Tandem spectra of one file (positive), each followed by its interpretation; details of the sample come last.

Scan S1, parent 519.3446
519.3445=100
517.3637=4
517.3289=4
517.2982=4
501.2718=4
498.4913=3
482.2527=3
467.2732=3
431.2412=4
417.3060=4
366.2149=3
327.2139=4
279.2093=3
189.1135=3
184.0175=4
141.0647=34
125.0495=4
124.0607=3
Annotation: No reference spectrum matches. Formula: undetermined. Small ions: 141.0647 C6H9N2O2+. tR 315 s.

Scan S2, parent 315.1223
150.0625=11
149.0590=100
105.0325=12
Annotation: [M+H]+ of C18H18O5; best candidate, uncertain: Diethylene glycol dibenzoate, O=C(OCCOCCOC(=O)c1ccccc1)c1ccccc1. (p = 0.62). tR 316 s.
Assigned peaks: m/z 149.0590 C9H9O2+; m/z 105.0325 C7H5O+
Structure candidates for C18H18O5 [M+H]+, most likely first: Diethylene glycol dibenzoate, O=C(OCCOCCOC(=O)c1ccccc1)c1ccccc1 0.62; something else 0.38

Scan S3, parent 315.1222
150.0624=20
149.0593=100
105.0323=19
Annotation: [M+H]+ of C18H18O5; best candidate, uncertain: Diethylene glycol dibenzoate, O=C(OCCOCCOC(=O)c1ccccc1)c1ccccc1. (p = 0.62). tR 317 s.
Assigned peaks: m/z 149.0593 C9H9O2+; m/z 105.0323 C7H5O+
Structure candidates for C18H18O5 [M+H]+, most likely first: Diethylene glycol dibenzoate, O=C(OCCOCCOC(=O)c1ccccc1)c1ccccc1 0.62; something else 0.38

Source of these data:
Organism or sample type: Homo sapiens
Instrument: maXis
Material: feces
Title: Danone fermentation study
Tags: fecal, fermentation, fermented foods
